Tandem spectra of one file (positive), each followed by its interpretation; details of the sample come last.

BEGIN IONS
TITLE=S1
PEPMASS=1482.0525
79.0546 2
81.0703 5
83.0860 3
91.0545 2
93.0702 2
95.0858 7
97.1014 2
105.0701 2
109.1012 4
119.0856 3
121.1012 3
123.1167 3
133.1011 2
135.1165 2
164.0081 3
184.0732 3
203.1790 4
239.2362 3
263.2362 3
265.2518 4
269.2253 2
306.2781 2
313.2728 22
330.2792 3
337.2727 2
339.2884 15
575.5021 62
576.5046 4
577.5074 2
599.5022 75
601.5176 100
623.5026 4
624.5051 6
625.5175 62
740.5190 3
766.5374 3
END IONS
Best ion formula, uncertain: C80H152N2NaO16P2+. This ion alone may not settle the call. Some main peaks are unassigned, so the spectrum may be mixed. Observed at 9.3 min. Energy setting: 25.

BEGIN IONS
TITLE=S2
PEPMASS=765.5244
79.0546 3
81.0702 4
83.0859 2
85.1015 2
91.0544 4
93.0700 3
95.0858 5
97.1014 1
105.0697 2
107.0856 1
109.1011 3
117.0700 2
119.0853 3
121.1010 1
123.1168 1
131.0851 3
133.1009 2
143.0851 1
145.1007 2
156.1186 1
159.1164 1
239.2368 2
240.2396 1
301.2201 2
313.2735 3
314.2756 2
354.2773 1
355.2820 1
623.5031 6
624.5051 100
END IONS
Composition C43H75NO8P+; not identified further. Class: Glycerophospholipids. What was isolated is the M+1 isotope of that ion. Estimated probability 0.91. Observed at 9.1 min. Energy setting: 25.

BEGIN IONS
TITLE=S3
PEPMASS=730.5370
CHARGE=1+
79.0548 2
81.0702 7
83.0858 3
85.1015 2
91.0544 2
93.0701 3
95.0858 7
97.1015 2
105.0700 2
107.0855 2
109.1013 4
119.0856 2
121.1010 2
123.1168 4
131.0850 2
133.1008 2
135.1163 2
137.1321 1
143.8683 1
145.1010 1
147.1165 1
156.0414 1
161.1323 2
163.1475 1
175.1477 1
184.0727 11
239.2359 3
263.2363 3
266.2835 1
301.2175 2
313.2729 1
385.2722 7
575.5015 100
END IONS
Best ion formula, uncertain: C47H72NO5+. This scan alone may not settle the call. Observed at 9.1 min. Energy setting: 25.

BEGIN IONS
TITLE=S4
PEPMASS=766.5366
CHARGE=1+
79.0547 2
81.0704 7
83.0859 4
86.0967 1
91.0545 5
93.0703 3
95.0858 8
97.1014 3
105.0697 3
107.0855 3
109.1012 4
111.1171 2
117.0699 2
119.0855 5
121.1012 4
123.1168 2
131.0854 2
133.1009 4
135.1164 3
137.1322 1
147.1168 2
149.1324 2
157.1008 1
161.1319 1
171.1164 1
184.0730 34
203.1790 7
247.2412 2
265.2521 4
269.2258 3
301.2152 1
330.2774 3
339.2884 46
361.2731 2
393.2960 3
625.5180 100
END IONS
Composition C43H77NO8P+; not identified further. Observed at 9.2 min. Energy setting: 25.

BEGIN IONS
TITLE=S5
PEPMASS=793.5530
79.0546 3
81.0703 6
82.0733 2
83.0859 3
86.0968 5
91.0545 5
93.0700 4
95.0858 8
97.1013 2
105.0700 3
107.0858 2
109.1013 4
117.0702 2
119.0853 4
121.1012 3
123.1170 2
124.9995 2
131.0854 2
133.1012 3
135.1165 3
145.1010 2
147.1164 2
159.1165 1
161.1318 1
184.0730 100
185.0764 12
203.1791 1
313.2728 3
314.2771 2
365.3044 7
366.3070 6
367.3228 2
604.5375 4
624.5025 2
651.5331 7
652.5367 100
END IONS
Composition C45H79NO8P+; not identified further. Class: Glycerophospholipids. What was isolated is the M+1 isotope of that ion. Estimated probability 0.96. Observed at 9.3 min. Energy setting: 25.

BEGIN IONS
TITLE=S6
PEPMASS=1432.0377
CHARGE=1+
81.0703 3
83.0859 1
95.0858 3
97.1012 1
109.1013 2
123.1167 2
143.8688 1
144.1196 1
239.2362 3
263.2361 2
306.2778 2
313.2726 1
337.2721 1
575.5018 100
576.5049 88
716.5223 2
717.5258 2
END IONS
Composition C78H149N2O16P2+; not identified further. This ion alone may not settle the call. Some main peaks are unassigned, so the spectrum may be mixed. Observed at 9.3 min. Energy setting: 25.

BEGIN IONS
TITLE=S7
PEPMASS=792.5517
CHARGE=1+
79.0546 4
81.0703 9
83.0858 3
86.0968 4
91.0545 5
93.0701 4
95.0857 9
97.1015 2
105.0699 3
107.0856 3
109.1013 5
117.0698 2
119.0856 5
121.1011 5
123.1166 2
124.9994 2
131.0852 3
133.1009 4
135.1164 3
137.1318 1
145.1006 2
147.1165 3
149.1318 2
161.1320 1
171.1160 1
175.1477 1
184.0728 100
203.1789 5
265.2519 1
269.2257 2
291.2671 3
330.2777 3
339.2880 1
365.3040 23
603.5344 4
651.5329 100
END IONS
Composition C45H79NO8P+; not identified further. This scan alone may not settle the call. Estimated probability 0.97. Observed at 9.2 min. Energy setting: 25.
Fragment ions: m/z 603.5344 C39H71O4+ | m/z 365.3040 C23H41O3+ | m/z 203.1789 C15H23+ | m/z 184.0728 C5H15NO4P+ | m/z 133.1009 C10H13+ | m/z 121.1011 C9H13+ | m/z 119.0856 C9H11+ | m/z 109.1013 C8H13+ | m/z 95.0857 C7H11+ | m/z 93.0701 C7H9+ | m/z 91.0545 C7H7+ | m/z 86.0968 C5H12N+ | m/z 81.0703 C6H9+

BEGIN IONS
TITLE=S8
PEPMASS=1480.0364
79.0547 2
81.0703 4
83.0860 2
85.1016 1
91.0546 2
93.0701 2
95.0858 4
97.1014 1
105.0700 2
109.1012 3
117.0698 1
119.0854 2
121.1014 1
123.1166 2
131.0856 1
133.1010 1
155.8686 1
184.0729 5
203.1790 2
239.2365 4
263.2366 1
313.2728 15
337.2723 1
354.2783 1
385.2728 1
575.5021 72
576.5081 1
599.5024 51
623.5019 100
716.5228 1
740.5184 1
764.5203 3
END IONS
Composition C82H149N2O16P2+; not identified further. This ion alone may not settle the call. Some main peaks are unassigned, so the spectrum may be mixed. Observed at 9.1 min. Energy setting: 25.

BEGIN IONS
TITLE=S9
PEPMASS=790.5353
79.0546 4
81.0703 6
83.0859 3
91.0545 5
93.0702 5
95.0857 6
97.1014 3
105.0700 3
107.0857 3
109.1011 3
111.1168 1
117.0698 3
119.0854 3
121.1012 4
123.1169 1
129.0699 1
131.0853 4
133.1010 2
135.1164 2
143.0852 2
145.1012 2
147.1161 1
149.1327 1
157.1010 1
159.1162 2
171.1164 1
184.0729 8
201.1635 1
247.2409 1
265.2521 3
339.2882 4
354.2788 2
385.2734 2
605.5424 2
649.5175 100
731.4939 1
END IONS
Composition C45H77NO8P+; not identified further. Observed at 9.3 min. Energy setting: 25.

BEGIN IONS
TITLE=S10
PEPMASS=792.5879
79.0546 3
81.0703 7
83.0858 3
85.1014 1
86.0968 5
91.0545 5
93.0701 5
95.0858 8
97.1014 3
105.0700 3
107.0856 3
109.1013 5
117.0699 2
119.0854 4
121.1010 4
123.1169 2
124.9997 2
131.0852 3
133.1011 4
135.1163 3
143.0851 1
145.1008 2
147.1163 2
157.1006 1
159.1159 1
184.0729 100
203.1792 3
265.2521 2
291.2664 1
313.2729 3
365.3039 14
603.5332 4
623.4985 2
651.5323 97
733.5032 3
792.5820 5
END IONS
A weak lead: PC O-38:6, C46H82NO7P, [M+H]+. Estimated probability 0.66. The spectrum may be mixed. Observed at 9.3 min. Energy setting: 25.
Fragment ions: m/z 651.5323 C36H76O7P+ | m/z 603.5332 C39H71O4+ | m/z 184.0729 C5H15NO4P+ | m/z 121.1010 C9H13+ | m/z 109.1013 C8H13+ | m/z 95.0858 C7H11+ | m/z 93.0701 C7H9+ | m/z 91.0545 C7H7+ | m/z 86.0968 C5H12N+ | m/z 81.0703 C6H9+

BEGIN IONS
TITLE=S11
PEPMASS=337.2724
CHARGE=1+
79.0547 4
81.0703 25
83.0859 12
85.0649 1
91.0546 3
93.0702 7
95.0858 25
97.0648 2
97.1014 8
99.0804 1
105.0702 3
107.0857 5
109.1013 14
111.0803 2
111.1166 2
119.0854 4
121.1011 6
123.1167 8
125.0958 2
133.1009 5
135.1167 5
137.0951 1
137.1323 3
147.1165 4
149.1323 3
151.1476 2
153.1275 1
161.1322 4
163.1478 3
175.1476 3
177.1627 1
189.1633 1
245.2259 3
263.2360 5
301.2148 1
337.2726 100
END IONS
Ion C21H37O3+, likely [M+H-H2O]+ of C21H38O4; structure open. Estimated probability 0.88. Observed at 9.1 min. Energy setting: 25.
Fragment ions: m/z 337.2726 precursor | m/z 245.2259 C18H29+ | m/z 189.1633 C14H21+ | m/z 175.1476 C13H19+ | m/z 163.1478 C12H19+ | m/z 161.1322 C12H17+ | m/z 151.1476 C11H19+ | m/z 149.1323 C11H17+ | m/z 147.1165 C11H15+ | m/z 137.1323 C10H17+ | m/z 135.1167 C10H15+ | m/z 133.1009 C10H13+ | m/z 125.0958 C8H13O+ | m/z 123.1167 C9H15+ | m/z 121.1011 C9H13+ | m/z 119.0854 C9H11+ | m/z 111.1166 C8H15+ | m/z 111.0803 C7H11O+ | m/z 109.1013 C8H13+ | m/z 107.0857 C8H11+ | m/z 105.0702 C8H9+ | m/z 99.0804 C6H11O+ | m/z 97.1014 C7H13+ | m/z 97.0648 C6H9O+ | m/z 95.0858 C7H11+ | m/z 93.0702 C7H9+ | m/z 91.0546 C7H7+ | m/z 85.0649 C5H9O+ | m/z 83.0859 C6H11+ | m/z 81.0703 C6H9+ | m/z 79.0547 C6H7+

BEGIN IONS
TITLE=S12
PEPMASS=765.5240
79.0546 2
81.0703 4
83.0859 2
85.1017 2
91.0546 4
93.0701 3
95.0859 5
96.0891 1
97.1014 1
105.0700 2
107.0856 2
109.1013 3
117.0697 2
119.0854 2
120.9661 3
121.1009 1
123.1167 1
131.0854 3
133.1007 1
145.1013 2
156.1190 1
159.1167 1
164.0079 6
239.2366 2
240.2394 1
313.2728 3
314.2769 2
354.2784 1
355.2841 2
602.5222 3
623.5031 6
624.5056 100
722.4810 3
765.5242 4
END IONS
Composition C43H75NO8P+; not identified further. What was isolated is the M+1 isotope of that ion. Estimated probability 0.96. Observed at 9.3 min. Energy setting: 25.

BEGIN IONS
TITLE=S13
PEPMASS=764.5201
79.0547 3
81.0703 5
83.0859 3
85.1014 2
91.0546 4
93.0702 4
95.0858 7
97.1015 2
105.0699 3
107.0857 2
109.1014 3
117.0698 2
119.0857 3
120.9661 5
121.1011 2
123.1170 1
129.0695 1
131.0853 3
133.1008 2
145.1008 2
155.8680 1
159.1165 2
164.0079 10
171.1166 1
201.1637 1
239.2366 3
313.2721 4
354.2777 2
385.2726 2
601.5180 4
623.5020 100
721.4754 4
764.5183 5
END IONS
Composition C43H75NO8P+; not identified further. Observed at 9.3 min. Energy setting: 25.

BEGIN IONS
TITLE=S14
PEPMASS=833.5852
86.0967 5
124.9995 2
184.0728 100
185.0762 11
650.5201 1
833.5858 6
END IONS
Lipid PC 40:7 (C48H82NO8P, [M+H]+); chains and positions are not fixed. What was isolated is the M+1 isotope of that ion. Estimated probability 0.92. Observed at 9.2 min. Energy setting: 25.

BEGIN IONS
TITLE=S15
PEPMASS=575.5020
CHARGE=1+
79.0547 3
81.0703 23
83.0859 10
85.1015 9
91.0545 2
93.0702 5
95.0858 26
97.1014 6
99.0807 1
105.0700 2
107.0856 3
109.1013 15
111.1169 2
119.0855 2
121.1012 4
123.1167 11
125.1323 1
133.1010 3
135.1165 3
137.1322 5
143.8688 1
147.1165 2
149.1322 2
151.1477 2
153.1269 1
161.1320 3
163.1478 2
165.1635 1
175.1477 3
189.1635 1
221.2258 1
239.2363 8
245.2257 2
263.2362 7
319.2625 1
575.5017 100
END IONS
Best ion formula, uncertain: C37H67O4+. This spectrum alone may not be enough to confirm it. Estimated probability 0.77. Observed at 9.2 min. Energy setting: 25.
Fragment ions: m/z 575.5017 precursor | m/z 263.2362 C18H31O+ | m/z 245.2257 C18H29+ | m/z 239.2363 C16H31O+ | m/z 175.1477 C13H19+ | m/z 163.1478 C12H19+ | m/z 161.1320 C12H17+ | m/z 153.1269 C10H17O+ | m/z 151.1477 C11H19+ | m/z 149.1322 C11H17+ | m/z 147.1165 C11H15+ | m/z 137.1322 C10H17+ | m/z 135.1165 C10H15+ | m/z 133.1010 C10H13+ | m/z 123.1167 C9H15+ | m/z 121.1012 C9H13+ | m/z 119.0855 C9H11+ | m/z 111.1169 C8H15+ | m/z 109.1013 C8H13+ | m/z 107.0856 C8H11+ | m/z 105.0700 C8H9+ | m/z 99.0807 C6H11O+ | m/z 97.1014 C7H13+ | m/z 95.0858 C7H11+ | m/z 93.0702 C7H9+ | m/z 91.0545 C7H7+ | m/z 85.1015 C6H13+ | m/z 83.0859 C6H11+ | m/z 81.0703 C6H9+ | m/z 79.0547 C6H7+

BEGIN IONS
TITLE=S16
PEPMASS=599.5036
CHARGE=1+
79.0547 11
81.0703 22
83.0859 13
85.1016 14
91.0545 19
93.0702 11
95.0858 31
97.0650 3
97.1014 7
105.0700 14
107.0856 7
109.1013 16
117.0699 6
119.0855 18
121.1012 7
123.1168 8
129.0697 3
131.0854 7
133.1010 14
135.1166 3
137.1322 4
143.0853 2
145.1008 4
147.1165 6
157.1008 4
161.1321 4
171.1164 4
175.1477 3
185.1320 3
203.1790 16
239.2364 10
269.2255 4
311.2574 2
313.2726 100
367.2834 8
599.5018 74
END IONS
Best ion formula, uncertain: C39H67O4+. Estimated probability 0.66. Observed at 9.1 min. Energy setting: 25.
Fragment ions: m/z 599.5018 precursor | m/z 367.2834 C22H39O4+ | m/z 239.2364 C16H31O+ | m/z 203.1790 C15H23+ | m/z 147.1165 C11H15+ | m/z 145.1008 C11H13+ | m/z 133.1010 C10H13+ | m/z 131.0854 C10H11+ | m/z 123.1168 C9H15+ | m/z 121.1012 C9H13+ | m/z 119.0855 C9H11+ | m/z 117.0699 C9H9+ | m/z 109.1013 C8H13+ | m/z 107.0856 C8H11+ | m/z 105.0700 C8H9+ | m/z 97.1014 C7H13+ | m/z 95.0858 C7H11+ | m/z 93.0702 C7H9+ | m/z 91.0545 C7H7+ | m/z 85.1016 C6H13+ | m/z 83.0859 C6H11+ | m/z 81.0703 C6H9+ | m/z 79.0547 C6H7+

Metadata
Sample origin: Mus musculus
Mass spectrometer: Thermo Q Exactive Plus Orbitrap
Study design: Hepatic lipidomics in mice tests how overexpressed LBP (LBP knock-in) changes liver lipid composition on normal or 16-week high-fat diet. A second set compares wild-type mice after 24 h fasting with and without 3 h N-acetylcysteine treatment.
Run details: genotype: wild type; method: positive mode, reversed phase C18; treatment: 24 h fasting, no NAC; material: liver; chromatography: Reversed phase; ACQUITY UPLC CSH C18 (100 x 2.1mm,1.7um)
Title: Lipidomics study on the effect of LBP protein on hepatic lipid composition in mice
